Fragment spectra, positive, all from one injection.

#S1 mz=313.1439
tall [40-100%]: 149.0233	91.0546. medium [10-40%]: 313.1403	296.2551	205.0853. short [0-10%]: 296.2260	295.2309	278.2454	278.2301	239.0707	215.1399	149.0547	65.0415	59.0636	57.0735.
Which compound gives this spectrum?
Likely Benzyl butyl phthalate, CCCCOC(=O)c1ccccc1C(=O)OCc1ccccc1 or a close isomer (C19H20O4, [M+H]+). Likely class: Benzene and substituted derivatives. RT = 69 s.
Ranked candidates for C19H20O4 [M+H]+: Benzyl butyl phthalate, CCCCOC(=O)c1ccccc1C(=O)OCc1ccccc1: 0.45 | not listed: 0.55
Peaks: 313.1403 C19H21O4+ precursor | 239.0707 C15H11O3+ (C4H10O lost) | 205.0853 C12H13O3+ | 149.0233 C8H5O3+ | 91.0546 C7H7+

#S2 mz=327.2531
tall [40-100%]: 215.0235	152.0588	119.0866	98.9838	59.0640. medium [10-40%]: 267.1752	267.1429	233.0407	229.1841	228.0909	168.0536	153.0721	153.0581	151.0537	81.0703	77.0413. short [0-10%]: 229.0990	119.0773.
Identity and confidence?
Ion formula probably C19H35O4+. The call may need more than this one scan. RT = 69 s

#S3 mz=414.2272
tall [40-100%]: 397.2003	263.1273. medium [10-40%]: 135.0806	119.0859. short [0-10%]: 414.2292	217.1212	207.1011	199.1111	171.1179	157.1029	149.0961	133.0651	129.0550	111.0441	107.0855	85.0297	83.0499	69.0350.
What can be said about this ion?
Ion C24H32NO5+, likely [M+NH4]+ of C24H28O5; structure open. RT = 71 s.
Peaks: 414.2292 C24H32NO5+ precursor | 397.2003 C24H29O5+ (NH3 lost) | 263.1273 C15H19O4+ | 207.1011 C12H15O3+ | 135.0806 C9H11O+ | 129.0550 C6H9O3+ | 119.0859 C9H11+

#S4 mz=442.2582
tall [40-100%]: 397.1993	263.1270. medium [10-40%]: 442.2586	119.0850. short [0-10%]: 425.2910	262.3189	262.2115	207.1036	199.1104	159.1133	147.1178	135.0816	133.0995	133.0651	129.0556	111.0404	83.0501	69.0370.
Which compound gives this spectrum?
Candidate ion formulas, none certain: C26H36NO5+ (score 0.74, explains 80%). Assuming C26H36NO5+: fragment formulas: 397.1993 C24H29O5+, 263.1270 C15H19O4+, 135.0816 C9H11O+, 119.0850 C9H11+. Mass differences fit C2H7N to 397.1993. RT = 71 s

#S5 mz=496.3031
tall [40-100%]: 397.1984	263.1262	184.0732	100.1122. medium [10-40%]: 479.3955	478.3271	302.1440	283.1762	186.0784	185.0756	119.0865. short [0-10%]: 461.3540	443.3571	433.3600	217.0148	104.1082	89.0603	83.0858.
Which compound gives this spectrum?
Fragments with one fitting formula: 119.0865 C9H11+, 104.1082 C5H14NO+, 100.1122 C6H14N+, 89.0603 C4H9O2+, 83.0858 C6H11+. RT = 72 s

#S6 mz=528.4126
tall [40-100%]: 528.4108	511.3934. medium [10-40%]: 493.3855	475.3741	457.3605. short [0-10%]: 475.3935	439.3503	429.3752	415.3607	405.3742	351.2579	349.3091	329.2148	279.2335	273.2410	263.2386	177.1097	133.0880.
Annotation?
Ion formula probably C26H58NO9+. A better scan would help confirm this. RT = 72 s

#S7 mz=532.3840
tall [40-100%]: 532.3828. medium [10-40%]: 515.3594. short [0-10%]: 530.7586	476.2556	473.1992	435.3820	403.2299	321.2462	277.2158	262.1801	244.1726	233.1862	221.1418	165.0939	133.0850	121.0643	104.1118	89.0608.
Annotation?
Likely CC(C)(C)CC(C)(C)c1ccc(OCCOCCOCCOCCOCCOCCOCCO)cc1 (C28H50O8, [M+NH4]+). Likely class: Benzene and substituted derivatives. RT = 72 s.
Ranked candidates for C28H50O8 [M+NH4]+: CC(C)(C)CC(C)(C)c1ccc(OCCOCCOCCOCCOCCOCCOCCO)cc1: 0.71 | CCCCCC(C)(C)c1ccc(OCCOCCOCCOCCOCCOCCOCCO)cc1: 0.03 | not listed: 0.26
Peaks: 532.3828 C28H54NO8+ precursor | 515.3594 C28H51O8+ (NH3 lost) | 403.2299 C20H35O8+ | 277.2158 C18H29O2+ | 262.1801 C16H24NO2+ | 121.0643 C8H9O+

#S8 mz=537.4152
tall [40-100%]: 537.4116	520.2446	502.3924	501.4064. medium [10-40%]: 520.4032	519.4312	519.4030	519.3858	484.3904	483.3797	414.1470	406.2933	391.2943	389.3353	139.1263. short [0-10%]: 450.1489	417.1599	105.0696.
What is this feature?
Fragments with one fitting formula: 105.0696 C8H9+. RT = 72 s

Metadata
Sample origin: Homo sapiens
Sample metadata: material: fasted plasma; method: positive mode QTOF; clinical group: bipolar disorder (type I)
Study: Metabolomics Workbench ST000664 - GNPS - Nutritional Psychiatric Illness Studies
